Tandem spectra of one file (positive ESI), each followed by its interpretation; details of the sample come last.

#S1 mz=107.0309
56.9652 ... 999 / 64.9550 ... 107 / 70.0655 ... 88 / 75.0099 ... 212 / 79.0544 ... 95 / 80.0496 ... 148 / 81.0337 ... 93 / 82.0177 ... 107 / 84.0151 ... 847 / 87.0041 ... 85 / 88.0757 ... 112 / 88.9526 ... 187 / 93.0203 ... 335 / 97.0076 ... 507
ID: Unknown. RT 1.9 min.

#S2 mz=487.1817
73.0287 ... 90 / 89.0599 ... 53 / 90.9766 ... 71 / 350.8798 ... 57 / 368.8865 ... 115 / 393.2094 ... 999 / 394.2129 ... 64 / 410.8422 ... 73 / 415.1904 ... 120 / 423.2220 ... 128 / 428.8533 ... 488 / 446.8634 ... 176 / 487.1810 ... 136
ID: By mass alone: 89.0599 C4H9O2+, 73.0287 C3H5O2+. RT 2.0 min.

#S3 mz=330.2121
87.0441 ... 999 "C4H7O2+" / 89.0597 ... 277 "C4H9O2+" / 131.0703 ... 166 "C6H11O3+" / 133.0858 ... 145 / 175.0965 ... 260 "C8H15O4+" / 195.1228 ... 45 "C8H19O5+" / 207.1225 ... 46 / 239.1489 ... 72 "C10H23O6+" / 263.1487 ... 56 "C12H23O6+"
ID: C13H32NO8+; most likely C13H28O8 as [M+NH4]+. No structure assigned. Likely class: Organooxygen compounds. Confidence 0.81. RT 1.8 min.
Structure candidates for C13H28O8 [M+NH4]+, most likely first: OCCOCCOCCOCCOCCOCC(O)CO, p=6% | COC(O)COCCOCCOCCOCCOCCO, p=5% | other, p=89%

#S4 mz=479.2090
89.0599 ... 119 "C4H9O2+" / 109.0050 ... 55 / 133.0862 ... 43 / 390.2104 ... 256 / 391.1938 ... 999 "C16H32NaO9+" / 392.1949 ... 41 / 404.8520 ... 59 / 479.2151 ... 499 "C19H36NaO12+ precursor"
ID: C19H36NaO12+; most likely C19H36O12 as [M+Na]+. No structure assigned. Another ion of the same compound would help confirm this. Confidence 0.75. RT 1.9 min.

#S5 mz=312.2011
73.0287 ... 395 "C3H5O2+" / 84.9596 ... 310 / 87.0442 ... 532 "C4H7O2+" / 89.0598 ... 803 "C4H9O2+" / 101.0599 ... 233 "C5H9O2+" / 103.0392 ... 319 "C4H7O3+" / 133.0858 ... 388 / 155.1066 ... 234 "C9H15O2+" / 239.1487 ... 450 "C10H23O6+" / 248.9010 ... 405 / 260.9324 ... 224 / 266.9108 ... 226 / 288.9274 ... 999 / 294.9178 ... 240
ID: C13H30NO7+; most likely C13H26O7 as [M+NH4]+. No structure assigned. A better scan would help confirm this. Confidence 0.92. RT 1.9 min.
Structure candidates for C13H26O7 [M+NH4]+, most likely first: CC(=O)COCCOCCOCCOCCOCCO, p=21% | other, p=79%

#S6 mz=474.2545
85.0286 ... 314 "C4H5O2+" / 87.0442 ... 797 "C4H7O2+" / 89.0597 ... 999 "C4H9O2+" / 113.0232 ... 179 "C5H5O3+" / 129.0546 ... 212 "C6H9O3+" / 131.0341 ... 87 "C5H7O4+" / 133.0858 ... 680 / 139.0390 ... 271 "C7H7O3+" / 177.1120 ... 167 "C8H17O4+" / 201.0754 ... 196 "C9H13O5+" / 232.9283 ... 458 / 250.9385 ... 267 / 393.2093 ... 832 / 394.2129 ... 534
ID: C19H40NO12+; most likely C19H36O12 as [M+NH4]+. No structure assigned. Confidence 0.86. RT 2.0 min.
Structure candidates for C19H36O12 [M+NH4]+, most likely first: O=C(CC(=O)OCCOCCOCCOCCO)OCCOCCOCCOCCO, p=26% | O=C(CCC(O)C(=O)OCCOCCOCCOCCO)OCCOCCOCCO (in silico), p=6% | other, p=68%

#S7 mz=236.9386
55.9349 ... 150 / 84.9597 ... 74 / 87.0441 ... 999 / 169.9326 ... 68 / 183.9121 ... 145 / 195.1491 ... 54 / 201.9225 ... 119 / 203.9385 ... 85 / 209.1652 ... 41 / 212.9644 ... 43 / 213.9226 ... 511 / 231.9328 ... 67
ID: Reads as inorganic or metal-containing ion. Confidence 0.80. RT 1.8 min.

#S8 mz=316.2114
62.0604 ... 52 "C2H8NO+" / 81.0700 ... 60 "C6H9+" / 87.0441 ... 327 "C4H7O2+" / 102.0913 ... 999 "C5H12NO+" / 123.1168 ... 231 "C9H15+" / 128.1068 ... 42 "C7H14NO+" / 149.0599 ... 58 "C9H9O2+" / 175.0966 ... 65 "C8H15O4+" / 252.1014 ... 48 / 316.2115 ... 434 "C16H30NO5+ precursor"
ID: C16H30NO5+; most likely C16H29NO5 as [M+H]+. No structure assigned. Confidence 0.72. RT 2.0 min.
Structure candidates for C16H29NO5 [M+H]+, most likely first: COC(=O)CCC(=O)OCCN1C(C)(C)CC(O)CC1(C)C, p=22% | CC1(C)CC(OC(=O)CCCC(=O)O)CC(C)(C)N1CCO (in silico), p=9% | C=C(CC(=O)OC)OOCCN1C(C)(C)CC(O)CC1(C)C, p=6% | other, p=63%

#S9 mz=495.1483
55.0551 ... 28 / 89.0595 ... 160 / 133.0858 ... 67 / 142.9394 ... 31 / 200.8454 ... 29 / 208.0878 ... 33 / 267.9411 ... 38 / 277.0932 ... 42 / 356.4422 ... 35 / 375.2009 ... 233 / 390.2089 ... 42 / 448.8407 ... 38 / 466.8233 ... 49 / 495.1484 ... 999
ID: Best ion formula, uncertain: C21H28NaO12+. A better scan would help confirm this. RT 1.9 min.

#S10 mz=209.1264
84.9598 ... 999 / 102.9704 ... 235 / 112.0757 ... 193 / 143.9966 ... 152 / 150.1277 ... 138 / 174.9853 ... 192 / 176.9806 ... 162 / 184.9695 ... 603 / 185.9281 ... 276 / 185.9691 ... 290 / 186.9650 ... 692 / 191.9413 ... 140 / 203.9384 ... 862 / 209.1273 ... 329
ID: By mass alone: 112.0757 C6H10NO+. RT 1.9 min.

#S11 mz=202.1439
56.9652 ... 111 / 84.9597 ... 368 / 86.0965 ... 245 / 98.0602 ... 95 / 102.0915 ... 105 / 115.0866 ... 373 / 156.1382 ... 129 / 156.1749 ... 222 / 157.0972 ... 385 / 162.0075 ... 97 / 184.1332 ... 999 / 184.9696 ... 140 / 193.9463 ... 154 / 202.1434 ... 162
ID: Best ion formula, uncertain: C10H20NO3+. RT 2.0 min.

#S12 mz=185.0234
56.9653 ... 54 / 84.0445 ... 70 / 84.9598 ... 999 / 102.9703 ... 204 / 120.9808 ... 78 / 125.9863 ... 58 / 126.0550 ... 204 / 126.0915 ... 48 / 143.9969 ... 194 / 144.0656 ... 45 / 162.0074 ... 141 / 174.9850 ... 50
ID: Reads as calcium adduct ion (CaC5H9N2O3+). Confidence 0.68. RT 1.9 min.

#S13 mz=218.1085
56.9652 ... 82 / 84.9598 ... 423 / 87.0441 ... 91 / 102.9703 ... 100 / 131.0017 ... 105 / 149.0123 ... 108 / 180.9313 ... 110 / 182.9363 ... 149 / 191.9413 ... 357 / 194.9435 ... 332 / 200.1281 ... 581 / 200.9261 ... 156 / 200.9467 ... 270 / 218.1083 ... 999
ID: Unassigned. RT 1.9 min.

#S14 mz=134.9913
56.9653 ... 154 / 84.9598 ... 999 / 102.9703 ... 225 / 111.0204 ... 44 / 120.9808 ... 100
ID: Reads as inorganic or metal-containing ion. A better scan would help confirm this. Confidence 0.78. RT 2.0 min.

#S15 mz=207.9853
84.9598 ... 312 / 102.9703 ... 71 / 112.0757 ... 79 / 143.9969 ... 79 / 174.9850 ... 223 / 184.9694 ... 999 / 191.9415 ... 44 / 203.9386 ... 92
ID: Reads as calcium adduct ion (CaC6H6N3OS+). Confidence 0.63. RT 1.9 min.

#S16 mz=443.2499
73.0287 ... 762 "C3H5O2+" / 76.0336 ... 42 / 89.0598 ... 750 "C4H9O2+" / 117.0183 ... 106 "C4H5O4+" / 133.0859 ... 354 / 177.1124 ... 74 "C8H17O4+" / 195.0612 ... 89 "C5H11N2O6+" / 239.0871 ... 200 "C7H15N2O7+" / 243.1206 ... 58 / 265.1005 ... 49 / 340.9807 ... 45 / 371.1657 ... 999 / 372.1733 ... 66 / 414.8446 ... 106
ID: C20H35N4O7+; most likely C20H34N4O7 as [M+H]+. No structure assigned. A better scan would help confirm this. Confidence 0.93. RT 1.9 min.

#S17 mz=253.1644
59.0496 ... 533 "C3H7O+" / 84.9598 ... 79 / 87.0441 ... 999 "C4H7O2+" / 89.0597 ... 496 "C4H9O2+" / 103.0754 ... 542 "C5H11O2+" / 133.0860 ... 190 / 147.1016 ... 92 "C7H15O3+" / 203.0230 ... 78 / 203.9342 ... 55 / 212.9398 ... 53 / 230.9304 ... 91 / 234.9517 ... 357 / 248.9404 ... 219 / 253.1634 ... 90 "C11H25O6+ precursor"
ID: Tentatively 2,5,8,11,14-Pentaoxahexadecan-16-ol, COCCOCCOCCOCCOCCO (C11H24O6, [M+H]+). Confidence 0.55. RT 1.9 min.
Structure candidates for C11H24O6 [M+H]+, most likely first: 2,5,8,11,14-Pentaoxahexadecan-16-ol, COCCOCCOCCOCCOCCO, p=55% | other, p=45%

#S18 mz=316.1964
87.0441 ... 999 "C4H7O2+" / 89.0597 ... 52 "C4H9O2+" / 116.1070 ... 118 "C6H14NO+" / 123.1170 ... 45 "C9H15+" / 131.0703 ... 67 "C6H11O3+" / 149.0598 ... 51 "C9H9O2+" / 175.0965 ... 211 / 263.1484 ... 45 "C12H23O6+"
ID: Best ion formula, uncertain: C12H30NO8+. Another ion of the same compound would help confirm this. Confidence 0.72. RT 1.9 min.

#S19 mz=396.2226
86.0600 ... 241 "C4H8NO+" / 87.0441 ... 322 "C4H7O2+" / 89.0596 ... 223 "C4H9O2+" / 98.0602 ... 88 "C5H8NO+" / 117.0546 ... 105 "C5H9O3+" / 133.0859 ... 74 / 175.0959 ... 43 "C8H15O4+" / 280.1750 ... 999 "C12H26NO6+" / 351.1338 ... 97 / 368.8766 ... 107 / 378.8713 ... 167
ID: Best ion formula, uncertain: C17H34NO9+. Confidence 0.58. RT 2.0 min.

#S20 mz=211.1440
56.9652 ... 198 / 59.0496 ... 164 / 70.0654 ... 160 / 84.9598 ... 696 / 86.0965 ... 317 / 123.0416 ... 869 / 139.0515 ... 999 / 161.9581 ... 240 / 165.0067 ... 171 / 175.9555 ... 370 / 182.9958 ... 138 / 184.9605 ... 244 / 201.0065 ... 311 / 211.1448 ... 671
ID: C11H19N2O2+; most likely C11H15NO2 as [M+NH4]+. No structure assigned. Some main peaks are unassigned, so the spectrum may be mixed. RT 2.0 min.

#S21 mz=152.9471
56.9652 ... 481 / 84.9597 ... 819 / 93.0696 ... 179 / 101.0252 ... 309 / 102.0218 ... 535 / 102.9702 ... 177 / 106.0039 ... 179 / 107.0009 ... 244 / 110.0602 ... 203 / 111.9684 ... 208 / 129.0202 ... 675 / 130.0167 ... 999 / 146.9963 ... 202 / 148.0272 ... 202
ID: Not annotated. RT 2.0 min.

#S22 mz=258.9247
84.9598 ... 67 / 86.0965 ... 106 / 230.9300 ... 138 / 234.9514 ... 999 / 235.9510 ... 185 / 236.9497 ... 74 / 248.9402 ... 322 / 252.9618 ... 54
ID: Reads as inorganic or metal-containing ion. Confidence 0.80. RT 2.0 min.

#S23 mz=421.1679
227.2006 ... 42 / 275.1095 ... 127 "C10H20NaO7+" / 349.1835 ... 675 "C14H30NaO8+" / 350.1865 ... 52 / 377.1785 ... 999 "C15H30NaO9+" / 378.1808 ... 66
ID: C16H30NaO11+; most likely C16H30O11 as [M+Na]+. No structure assigned. Confidence 0.78. RT 1.9 min.
Structure candidates for C16H30O11 [M+Na]+, most likely first: O=C(O)C(=O)OCCOCCOCCOCCOCCOCCOCCO (in silico), p=20% | other, p=80%

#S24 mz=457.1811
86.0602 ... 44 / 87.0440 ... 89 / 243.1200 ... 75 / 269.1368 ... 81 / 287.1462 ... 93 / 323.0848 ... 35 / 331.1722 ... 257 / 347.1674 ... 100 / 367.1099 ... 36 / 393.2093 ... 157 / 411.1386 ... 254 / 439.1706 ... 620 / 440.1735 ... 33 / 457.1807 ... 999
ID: Losses from the precursor: H2O to 439.1706, C2H6O to 411.1386. By mass alone: 87.0440 C4H7O2+, 86.0602 C4H8NO+. RT 2.0 min.

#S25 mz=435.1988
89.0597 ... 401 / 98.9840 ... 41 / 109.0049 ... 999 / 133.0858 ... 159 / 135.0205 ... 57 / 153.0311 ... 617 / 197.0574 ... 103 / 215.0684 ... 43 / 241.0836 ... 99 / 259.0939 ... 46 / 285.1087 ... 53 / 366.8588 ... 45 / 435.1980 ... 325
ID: Tentative formulas, best first: C16H36O11P+ (score 0.61, explains 89%); C21H32NaO8+ (score 0.39, explains 89%). Top candidate: [M+H]+ of C16H35O11P. If C16H36O11P+: fragment formulas: 285.1087 C10H22O7P+, 259.0939 C8H20O7P+, 241.0836 C8H18O6P+, 215.0684 C6H16O6P+, 197.0574 C6H14O5P+, 153.0311 C4H10O4P+, 135.0205 C4H8O3P+, 109.0049 C2H6O3P+, 98.9840 H4O4P+, 89.0597 C4H9O2+. RT 2.0 min.

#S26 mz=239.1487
84.9598 ... 134 / 89.0597 ... 999 "C4H9O2+" / 133.0859 ... 380 / 195.1227 ... 44 "C8H19O5+" / 216.9505 ... 85 / 234.9612 ... 101 / 239.1489 ... 52 "C10H23O6+ precursor"
ID: [M+H]+ of C10H22O6, probably pentaethylene glycol, OCCOCCOCCOCCOCCO. Confidence 0.87. RT 2.0 min.
Structure candidates for C10H22O6 [M+H]+, most likely first: pentaethylene glycol, OCCOCCOCCOCCOCCO, p=87% | other, p=13%

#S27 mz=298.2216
59.0495 ... 145 "C3H7O+" / 73.0287 ... 52 "C3H5O2+" / 87.0441 ... 570 "C4H7O2+" / 89.0597 ... 689 "C4H9O2+" / 103.0388 ... 82 "C4H7O3+" / 103.0753 ... 230 "C5H11O2+" / 107.0703 ... 55 "C4H11O3+" / 131.0703 ... 64 "C6H11O3+" / 133.0859 ... 425 / 147.1016 ... 95 "C7H15O3+" / 177.1121 ... 93 / 195.1226 ... 999 "C8H19O5+" / 253.1644 ... 281 "C11H25O6+" / 298.2214 ... 58 "C13H32NO6+ precursor"
ID: Best ion formula, uncertain: C13H32NO6+. Confidence 0.61. RT 2.1 min.

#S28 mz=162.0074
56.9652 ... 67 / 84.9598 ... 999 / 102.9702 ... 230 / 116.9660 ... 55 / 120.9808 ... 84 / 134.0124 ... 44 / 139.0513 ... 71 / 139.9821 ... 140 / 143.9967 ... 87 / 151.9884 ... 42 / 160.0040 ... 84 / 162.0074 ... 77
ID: Reads as metal adduct ion. Confidence 0.64. RT 2.0 min.

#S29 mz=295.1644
84.9596 ... 78 / 87.0440 ... 183 "C4H7O2+" / 89.0597 ... 226 / 103.0388 ... 131 "C4H7O3+" / 136.0757 ... 552 "C8H10NO+" / 150.0775 ... 61 / 161.1076 ... 228 "C10H13N2+" / 230.9301 ... 140 / 248.9400 ... 315 / 254.9108 ... 318 / 267.9135 ... 68 / 272.9203 ... 156 / 272.9488 ... 62 / 295.1646 ... 999 "C15H23N2O4+ precursor"
ID: C15H23N2O4+; most likely C15H22N2O4 as [M+H]+. No structure assigned. A better scan would help confirm this. Confidence 0.80. RT 2.0 min.
Structure candidates for C15H22N2O4 [M+H]+, most likely first: H-Tyr-Leu-OH, CC(C)CC(NC(=O)C(N)Cc1ccc(O)cc1)C(=O)O, p=12% | other, p=88%

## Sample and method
Source: Homo sapiens
MS platform: Q Exactive
Study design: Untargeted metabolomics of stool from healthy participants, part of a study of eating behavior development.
Method: C18 RP-UHPLC, Q Exactive, positive mode
Clinical group: healthy
Extract: ethanol-water (9:1)
Material: stool
Data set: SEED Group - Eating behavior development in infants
